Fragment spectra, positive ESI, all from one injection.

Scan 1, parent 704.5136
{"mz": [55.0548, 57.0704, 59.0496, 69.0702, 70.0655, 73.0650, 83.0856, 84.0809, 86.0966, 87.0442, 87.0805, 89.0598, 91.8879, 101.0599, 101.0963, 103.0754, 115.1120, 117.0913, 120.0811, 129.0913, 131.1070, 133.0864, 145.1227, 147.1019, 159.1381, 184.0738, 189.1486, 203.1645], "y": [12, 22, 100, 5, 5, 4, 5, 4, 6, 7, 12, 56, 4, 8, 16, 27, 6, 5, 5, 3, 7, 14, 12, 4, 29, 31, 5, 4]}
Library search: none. No formula scored well. Small ions: 159.1381 C9H19O2+, 145.1227 C8H17O2+, 133.0864 C6H13O3+, 131.1070 C7H15O2+, 115.1120 C7H15O+, 103.0754 C5H11O2+, 101.0963 C6H13O+, 101.0599 C5H9O2+, 89.0598 C4H9O2+, 87.0805 C5H11O+, 87.0442 C4H7O2+, 86.0966 C5H12N+, 59.0496 C3H7O+, 57.0704 C4H9+, 55.0548 C4H7+. Possible markers: 89.0598 (polyethylene glycol unit). tR 285 s.

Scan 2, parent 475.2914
{"mz": [55.0547, 67.0546, 69.0702, 83.0856, 97.1013, 107.0857, 111.0805, 123.0807, 125.0964, 135.0806, 143.0708, 151.0758, 153.0911, 171.1018, 189.1125, 201.1129, 203.1284, 211.1333, 215.1281, 229.1436, 230.1469, 243.1593, 257.1748, 269.1745, 271.1905, 272.1940, 287.1854, 457.2799], "y": [7, 9, 27, 10, 31, 11, 6, 13, 48, 8, 11, 10, 10, 18, 25, 13, 16, 11, 7, 100, 11, 10, 14, 7, 55, 9, 22, 15], "ion": ["C4H7+", "C5H7+", "C5H9+", "C6H11+", "C7H13+", "C8H11+", "C7H11O+", "C8H11O+", "C8H13O+", "C9H11O+", "C7H11O3+", "C9H11O2+", "C9H13O2+", "C9H15O3+", "C9H17O4+", "C10H17O4+", "C10H19O4+", "C12H19O3+", "C11H19O4+", "C12H21O4+", "", "C13H23O4+", "C14H25O4+", "C15H25O4+", "C15H27O4+", "", "C15H27O5+ loss of C9H16O4", "C24H41O8+ loss of H2O"]}
Likely formula C24H42O9 ([M+H]+, ion C24H43O9+). tR 285 s.

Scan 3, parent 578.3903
{"mz": [55.0547, 59.0496, 67.0546, 69.0702, 81.0701, 83.0857, 89.0597, 97.1013, 107.0857, 125.0964, 135.0808, 143.0706, 153.0912, 171.1017, 189.1125, 193.1228, 211.1332, 229.1435, 230.1470, 239.1645, 257.1748, 287.1853, 297.2065, 315.2167, 316.2199, 485.3106, 543.3541, 544.3585], "y": [11, 19, 13, 50, 10, 20, 27, 60, 20, 94, 13, 17, 21, 45, 73, 12, 25, 88, 11, 13, 36, 44, 11, 100, 19, 26, 33, 10], "ion": ["C4H7+", "C3H7O+", "C5H7+", "C5H9+", "C6H9+", "C6H11+", "C4H9O2+", "C7H13+", "C8H11+", "C8H13O+", "C9H11O+", "C7H11O3+", "C9H13O2+", "C9H15O3+", "C9H17O4+", "C12H17O2+", "C12H19O3+", "C12H21O4+", "", "C14H23O3+", "C14H25O4+", "C15H27O5+", "C17H29O4+", "C17H31O5+", "", "C26H45O8+ loss of C3H11NO2", "C29H51O9+ loss of H2O + NH3", ""]}
Ion formula probably C29H56NO10+. tR 316 s.

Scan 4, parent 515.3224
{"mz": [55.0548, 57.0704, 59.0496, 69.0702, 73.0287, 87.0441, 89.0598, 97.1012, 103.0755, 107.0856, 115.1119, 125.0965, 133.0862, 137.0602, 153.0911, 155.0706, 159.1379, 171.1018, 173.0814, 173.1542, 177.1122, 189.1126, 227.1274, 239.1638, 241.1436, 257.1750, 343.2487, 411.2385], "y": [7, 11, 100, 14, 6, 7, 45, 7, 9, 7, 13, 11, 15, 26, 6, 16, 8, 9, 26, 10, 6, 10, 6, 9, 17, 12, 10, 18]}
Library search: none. Formula candidates: C27H47O9+, score 0.45. Small ions: 173.1542 C10H21O2+, 173.0814 C8H13O4+, 171.1018 C9H15O3+, 159.1379 C9H19O2+, 155.0706 C8H11O3+, 153.0911 C9H13O2+, 137.0602 C8H9O2+, 133.0862 C6H13O3+, 125.0965 C8H13O+, 115.1119 C7H15O+, 107.0856 C8H11+, 103.0755 C5H11O2+, 97.1012 C7H13+, 89.0598 C4H9O2+, 87.0441 C4H7O2+, 73.0287 C3H5O2+, 69.0702 C5H9+, 59.0496 C3H7O+, 57.0704 C4H9+, 55.0548 C4H7+. Possible markers: 133.0862 (polyethylene glycol unit), 89.0598 (polyethylene glycol unit). tR 281 s.

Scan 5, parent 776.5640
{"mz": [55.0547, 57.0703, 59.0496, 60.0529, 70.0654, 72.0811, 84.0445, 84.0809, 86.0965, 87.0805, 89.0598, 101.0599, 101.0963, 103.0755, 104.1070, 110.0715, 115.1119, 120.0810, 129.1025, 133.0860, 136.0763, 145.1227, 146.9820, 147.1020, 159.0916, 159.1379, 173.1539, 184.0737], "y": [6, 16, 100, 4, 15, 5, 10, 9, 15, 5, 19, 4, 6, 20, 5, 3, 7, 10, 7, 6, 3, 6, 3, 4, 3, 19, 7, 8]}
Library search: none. No formula scored well. Small ions: 173.1539 C10H21O2+, 159.1379 C9H19O2+, 145.1227 C8H17O2+, 133.0860 C6H13O3+, 129.1025 C6H13N2O+, 120.0810 C8H10N+, 115.1119 C7H15O+, 104.1070 C5H14NO+, 103.0755 C5H11O2+, 101.0963 C6H13O+, 89.0598 C4H9O2+, 86.0965 C5H12N+, 84.0809 C5H10N+, 84.0445 C4H6NO+, 70.0654 C4H8N+, 59.0496 C3H7O+, 57.0703 C4H9+, 55.0547 C4H7+. Possible markers: 89.0598 (polyethylene glycol unit), 70.0654 (proline immonium). tR 314 s.

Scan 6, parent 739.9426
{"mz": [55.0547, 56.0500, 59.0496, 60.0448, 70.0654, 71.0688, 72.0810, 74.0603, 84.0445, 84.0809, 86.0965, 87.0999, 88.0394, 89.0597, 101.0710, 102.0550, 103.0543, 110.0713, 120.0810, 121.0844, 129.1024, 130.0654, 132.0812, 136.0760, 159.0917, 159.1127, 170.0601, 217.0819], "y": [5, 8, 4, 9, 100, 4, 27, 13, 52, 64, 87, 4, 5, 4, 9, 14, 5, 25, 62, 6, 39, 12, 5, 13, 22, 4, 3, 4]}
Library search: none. No formula scored well. Small ions: 159.0917 C10H11N2+, 136.0760 C8H10NO+, 132.0812 C9H10N+, 130.0654 C9H8N+, 129.1024 C6H13N2O+, 120.0810 C8H10N+, 110.0713 C5H8N3+, 102.0550 C4H8NO2+, 101.0710 C4H9N2O+, 88.0394 C3H6NO2+, 86.0965 C5H12N+, 84.0809 C5H10N+, 84.0445 C4H6NO+, 74.0603 C3H8NO+, 72.0810 C4H10N+, 70.0654 C4H8N+, 60.0448 C2H6NO+, 56.0500 C3H6N+, 55.0547 C4H7+. Possible markers: 159.0917 (tryptophan immonium), 120.0810 (phenylalanine immonium), 110.0713 (histidine immonium). tR 289 s.

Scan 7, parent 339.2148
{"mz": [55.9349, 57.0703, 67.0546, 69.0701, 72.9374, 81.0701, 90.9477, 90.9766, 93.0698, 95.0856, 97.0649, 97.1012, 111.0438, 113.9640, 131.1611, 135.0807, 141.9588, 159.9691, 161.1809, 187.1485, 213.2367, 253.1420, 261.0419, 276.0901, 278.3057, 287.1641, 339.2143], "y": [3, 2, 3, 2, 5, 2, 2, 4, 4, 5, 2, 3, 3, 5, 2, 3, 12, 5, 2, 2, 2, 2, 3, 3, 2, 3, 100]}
Ion formula C17H32NaO5+; adduct and structure open. This ion alone may not settle the call. tR 282 s.

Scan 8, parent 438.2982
{"mz": [57.0703, 59.0496, 67.0546, 69.0702, 81.0700, 83.0857, 89.0598, 93.0699, 95.0856, 105.0700, 107.0856, 109.1014, 119.0858, 121.1014, 135.1172, 145.1016, 147.1170, 159.1169, 266.2843, 267.2877, 284.2947, 367.2997, 384.3259, 385.3103, 386.3127, 402.3373, 420.2877, 438.2980], "y": [12, 42, 18, 12, 37, 12, 20, 16, 41, 10, 13, 18, 15, 18, 11, 9, 9, 10, 100, 21, 46, 10, 18, 31, 13, 30, 20, 13], "ion": ["C4H9+", "C3H7O+", "C5H7+", "C5H9+", "C6H9+", "C6H11+", "", "C7H9+", "C7H11+", "C8H9+", "C8H11+", "C8H13+", "C9H11+", "C9H13+", "C10H15+", "C11H13+", "C11H15+", "C12H15+", "C18H36N+ loss of C3H9O6P", "", "C18H38NO+ loss of C3H7O5P", "", "", "", "", "", "C21H43NO5P+ loss of H2O", "C21H45NO6P+ (precursor)"]}
Likely the lipid LPE O-16:1 (C21H44NO6P, [M+H]+). tR 322 s.

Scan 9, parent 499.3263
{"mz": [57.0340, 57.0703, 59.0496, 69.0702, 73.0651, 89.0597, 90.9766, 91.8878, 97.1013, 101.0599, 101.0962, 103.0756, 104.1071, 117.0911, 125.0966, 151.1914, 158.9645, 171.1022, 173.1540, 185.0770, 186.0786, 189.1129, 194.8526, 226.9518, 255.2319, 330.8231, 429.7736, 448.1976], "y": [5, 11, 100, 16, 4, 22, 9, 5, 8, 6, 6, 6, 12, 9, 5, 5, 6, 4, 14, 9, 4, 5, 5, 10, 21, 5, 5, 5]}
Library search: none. No formula scored well. Small ions: 173.1540 C10H21O2+, 117.0911 C6H13O2+, 104.1071 C5H14NO+, 103.0756 C5H11O2+, 101.0962 C6H13O+, 101.0599 C5H9O2+, 97.1013 C7H13+, 89.0597 C4H9O2+, 69.0702 C5H9+, 59.0496 C3H7O+, 57.0703 C4H9+, 57.0340 C3H5O+. Possible markers: 89.0597 (polyethylene glycol unit). tR 320 s.

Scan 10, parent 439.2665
{"mz": [54.8975, 57.0702, 59.0496, 89.0598, 90.9766, 125.0962, 149.0959, 165.0909, 165.9253, 225.1092, 286.1908, 297.1660, 362.2454, 439.2666], "y": [1, 1, 2, 2, 3, 1, 1, 1, 1, 1, 1, 2, 1, 100], "ion": ["", "C4H9+", "C3H7O+", "C4H9O2+", "", "C8H13O+", "C10H13O+", "C10H13O2+", "", "C10H18NaO4+", "", "", "C22H34O4+•", "C22H40NaO7+ (precursor)"]}
Ion formula probably C22H40NaO7+. This ion alone may not settle the call. tR 299 s.

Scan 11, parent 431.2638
{"mz": [57.0704, 59.0496, 69.0702, 81.0700, 89.0598, 90.9766, 97.1013, 98.9842, 107.0856, 119.0858, 121.1016, 125.0964, 135.0807, 139.1121, 157.1222, 158.9639, 165.0913, 171.1015, 189.1125, 203.1284, 215.1277, 226.9518, 229.1436, 243.1591, 257.1747, 258.1785, 413.2904, 415.2328], "y": [14, 49, 61, 29, 27, 50, 34, 83, 14, 13, 29, 63, 15, 94, 44, 29, 25, 31, 65, 17, 28, 17, 46, 23, 100, 19, 18, 49], "ion": ["C4H9+", "C3H7O+", "C5H9+", "C6H9+", "C4H9O2+", "", "C7H13+", "", "C8H11+", "C9H11+", "C9H13+", "C8H13O+", "C9H11O+", "C9H15O+", "C9H17O2+", "", "C10H13O2+", "C9H15O3+", "C9H17O4+", "C10H19O4+", "C11H19O4+", "", "C12H21O4+", "C13H23O4+ loss of C9H16O4", "C14H25O4+ loss of C8H14O4", "", "", "C21H35O8+ loss of CH4"]}
Ion formula probably C22H39O8+. tR 311 s.

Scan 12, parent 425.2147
{"mz": [55.0547, 57.0703, 59.0496, 79.0544, 79.8687, 81.0701, 89.0598, 90.9767, 101.0598, 103.0754, 105.0700, 123.0419, 123.0808, 124.9377, 125.0965, 141.0913, 142.9486, 153.0910, 183.0634, 187.0970, 211.0947, 225.1105, 239.1647, 243.1591, 250.0494, 269.1363, 302.0756, 425.2149], "y": [2, 2, 10, 4, 2, 2, 8, 6, 2, 2, 2, 2, 8, 4, 4, 3, 3, 3, 3, 3, 3, 3, 2, 2, 2, 7, 2, 100], "ion": ["C4H7+", "C4H9+", "C3H7O+", "C6H7+", "", "C6H9+", "C4H9O2+", "", "C5H9O2+", "C5H11O2+", "C8H9+", "C5H8NaO2+", "C8H11O+", "", "C8H13O+", "C8H13O2+", "", "C9H13O2+", "C7H12NaO4+", "C9H15O4+", "C9H16NaO4+", "C10H18NaO4+", "C14H23O3+ loss of C6H11NaO5", "C13H23O4+ loss of C7H11NaO4", "", "C12H22NaO5+ loss of C8H12O3", "", "C20H34NaO8+ (precursor)"]}
Ion formula probably C20H34NaO8+. A better scan would help confirm this. tR 286 s.

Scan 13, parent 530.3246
{"mz": [57.0704, 62.0605, 67.0545, 69.0701, 81.0701, 83.0857, 89.0597, 91.8895, 93.0460, 93.0699, 95.0856, 97.1013, 104.1070, 105.0699, 119.0859, 121.0649, 121.1013, 133.0860, 133.1013, 146.9820, 165.0912, 228.7620, 277.2165, 283.2633, 284.2667, 389.3049, 390.3075, 473.2636], "y": [16, 34, 13, 8, 15, 7, 24, 8, 7, 13, 17, 11, 100, 6, 9, 9, 12, 12, 9, 9, 6, 6, 12, 21, 21, 20, 11, 20], "ion": ["C4H9+", "C2H8NO+", "C5H7+", "C5H9+", "C6H9+", "C6H11+", "", "", "", "C7H9+", "C7H11+", "C7H13+", "C5H14NO+", "C8H9+", "C9H11+", "C8H9O+", "C9H13+", "", "C10H13+", "", "C10H13O2+", "", "C18H29O2+", "C18H35O2+", "", "C25H41O3+ loss of C2H8NO4P", "", ""]}
Likely the lipid LPE 22:4 (C27H48NO7P, [M+H]+). A better scan would help confirm this. tR 325 s.

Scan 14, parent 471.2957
{"mz": [55.0547, 59.0496, 67.0546, 69.0702, 79.0544, 81.0700, 83.0856, 93.0699, 95.0855, 97.1012, 107.0856, 111.0442, 111.0805, 125.0964, 139.0757, 153.0912, 157.0859, 171.1016, 175.0967, 189.1127, 215.1278, 229.1438, 239.1642, 243.1592, 257.1747, 385.2223, 413.2527, 471.2960], "y": [25, 15, 22, 100, 18, 17, 83, 25, 16, 56, 25, 15, 40, 86, 43, 24, 64, 48, 54, 54, 30, 35, 16, 28, 44, 17, 28, 71], "ion": ["C4H7+", "C3H7O+", "C5H7+", "C5H9+", "C6H7+", "C6H9+", "C6H11+", "C7H9+", "C7H11+", "C7H13+", "C8H11+", "C6H7O2+", "C7H11O+", "C8H13O+", "C8H11O2+", "C9H13O2+", "C8H13O3+", "C9H15O3+", "C8H15O4+", "C9H17O4+", "C11H19O4+", "C12H21O4+", "C14H23O3+", "C13H23O4+", "C14H25O4+", "C20H33O7+ loss of C5H10O", "C22H37O7+ loss of C3H6O", "C25H43O8+ (precursor)"]}
Ion formula probably C25H43O8+. tR 295 s.

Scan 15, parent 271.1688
{"mz": [55.0547, 57.0703, 69.0702, 81.0312, 83.0855, 91.8885, 95.0855, 97.1012, 107.0854, 109.1014, 112.9098, 123.0806, 125.0962, 135.0031, 135.1174, 155.0857, 169.1015, 173.0964, 193.1014, 197.0968, 201.1278, 211.1119, 215.1069, 230.1397, 244.1916, 253.1585, 254.1119, 271.1693], "y": [1, 2, 1, 1, 1, 2, 2, 1, 1, 1, 1, 1, 1, 2, 1, 2, 1, 5, 1, 1, 1, 2, 1, 1, 1, 2, 2, 100], "ion": ["C4H7+", "C4H9+", "C5H9+", "", "C6H11+ loss of C12H12O2", "", "C7H11+ loss of C11H12O2", "C7H13+ loss of C11H10O2", "C8H11+ loss of C10H12O2", "C8H13+ loss of C10H10O2", "", "C8H11O+ loss of C10H12O", "C8H13O+ loss of C10H10O", "", "C10H15+ loss of C8H8O2", "C12H11+ loss of C6H12O2", "C13H13+ loss of C5H10O2", "C12H13O+ loss of C6H10O", "C15H13+ loss of C3H10O2", "C14H13O+ loss of C4H10O", "C14H17O+ loss of C4H6O", "C15H15O+ loss of C3H8O", "C14H15O2+ loss of C4H8", "", "", "C18H21O+ loss of H2O", "", "C18H23O2+ (precursor)"]}
Ion formula probably C18H23O2+. tR 300 s.

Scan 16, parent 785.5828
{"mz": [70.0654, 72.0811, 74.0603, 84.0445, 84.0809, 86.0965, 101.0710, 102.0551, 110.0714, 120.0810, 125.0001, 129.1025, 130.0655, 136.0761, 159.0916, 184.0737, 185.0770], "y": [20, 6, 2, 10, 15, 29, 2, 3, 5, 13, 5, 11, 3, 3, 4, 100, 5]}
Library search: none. No formula scored well. Small ions: 129.1025 C6H13N2O+, 120.0810 C8H10N+, 110.0714 C5H8N3+, 86.0965 C5H12N+, 84.0809 C5H10N+, 84.0445 C4H6NO+, 72.0811 C4H10N+, 70.0654 C4H8N+. Possible markers: 84.0809 (lysine or pipecolate immonium), 70.0654 (proline immonium). tR 292 s.

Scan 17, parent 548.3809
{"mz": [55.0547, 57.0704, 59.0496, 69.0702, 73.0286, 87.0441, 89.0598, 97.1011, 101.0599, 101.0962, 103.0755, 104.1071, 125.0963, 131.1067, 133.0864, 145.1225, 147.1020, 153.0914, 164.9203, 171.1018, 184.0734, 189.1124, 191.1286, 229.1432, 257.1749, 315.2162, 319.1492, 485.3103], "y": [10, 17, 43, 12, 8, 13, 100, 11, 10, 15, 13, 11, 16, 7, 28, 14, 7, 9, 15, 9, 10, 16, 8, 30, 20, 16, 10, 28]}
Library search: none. Formula candidates: C28H54NO9+, score 0.22. Small ions: 171.1018 C9H15O3+, 153.0914 C9H13O2+, 147.1020 C7H15O3+, 145.1225 C8H17O2+, 133.0864 C6H13O3+, 131.1067 C7H15O2+, 125.0963 C8H13O+, 104.1071 C5H14NO+, 103.0755 C5H11O2+, 101.0962 C6H13O+, 101.0599 C5H9O2+, 97.1011 C7H13+, 89.0598 C4H9O2+, 87.0441 C4H7O2+, 73.0286 C3H5O2+, 69.0702 C5H9+, 59.0496 C3H7O+, 57.0704 C4H9+, 55.0547 C4H7+. Possible markers: 133.0864 (polyethylene glycol unit), 89.0598 (polyethylene glycol unit). tR 306 s.

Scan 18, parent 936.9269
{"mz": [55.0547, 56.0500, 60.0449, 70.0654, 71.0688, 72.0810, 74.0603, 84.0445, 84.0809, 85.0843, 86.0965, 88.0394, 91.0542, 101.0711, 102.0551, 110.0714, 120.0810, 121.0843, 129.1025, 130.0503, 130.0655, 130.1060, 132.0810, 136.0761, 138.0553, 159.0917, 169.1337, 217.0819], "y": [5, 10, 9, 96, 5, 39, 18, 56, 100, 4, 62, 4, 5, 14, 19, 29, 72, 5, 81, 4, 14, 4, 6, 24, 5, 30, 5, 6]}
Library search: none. No formula scored well. Small ions: 159.0917 C10H11N2+, 136.0761 C8H10NO+, 132.0810 C9H10N+, 130.0655 C9H8N+, 129.1025 C6H13N2O+, 120.0810 C8H10N+, 110.0714 C5H8N3+, 102.0551 C4H8NO2+, 101.0711 C4H9N2O+, 86.0965 C5H12N+, 84.0809 C5H10N+, 84.0445 C4H6NO+, 74.0603 C3H8NO+, 72.0810 C4H10N+, 70.0654 C4H8N+, 60.0449 C2H6NO+, 56.0500 C3H6N+, 55.0547 C4H7+. Possible markers: 159.0917 (tryptophan immonium), 136.0761 (tyrosine immonium), 120.0810 (phenylalanine immonium). tR 281 s.

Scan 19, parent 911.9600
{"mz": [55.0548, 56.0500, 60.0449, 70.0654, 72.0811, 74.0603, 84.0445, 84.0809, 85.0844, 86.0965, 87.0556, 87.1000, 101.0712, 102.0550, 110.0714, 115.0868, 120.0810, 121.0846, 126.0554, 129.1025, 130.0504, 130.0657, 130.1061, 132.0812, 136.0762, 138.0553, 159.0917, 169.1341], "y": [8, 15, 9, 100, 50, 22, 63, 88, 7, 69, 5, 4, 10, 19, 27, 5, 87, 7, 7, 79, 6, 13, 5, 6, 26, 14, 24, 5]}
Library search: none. No formula scored well. Small ions: 169.1341 C9H17N2O+, 159.0917 C10H11N2+, 138.0553 C7H8NO2+, 136.0762 C8H10NO+, 132.0812 C9H10N+, 130.0657 C9H8N+, 130.0504 C5H8NO3+, 129.1025 C6H13N2O+, 126.0554 C6H8NO2+, 120.0810 C8H10N+, 110.0714 C5H8N3+, 102.0550 C4H8NO2+, 101.0712 C4H9N2O+, 86.0965 C5H12N+, 84.0809 C5H10N+, 84.0445 C4H6NO+, 74.0603 C3H8NO+, 72.0811 C4H10N+, 70.0654 C4H8N+, 60.0449 C2H6NO+, 56.0500 C3H6N+. Possible markers: 159.0917 (tryptophan immonium), 136.0762 (tyrosine immonium), 120.0810 (phenylalanine immonium). tR 282 s.

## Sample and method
Sample origin: Homo sapiens
MS platform: Q Exactive
Study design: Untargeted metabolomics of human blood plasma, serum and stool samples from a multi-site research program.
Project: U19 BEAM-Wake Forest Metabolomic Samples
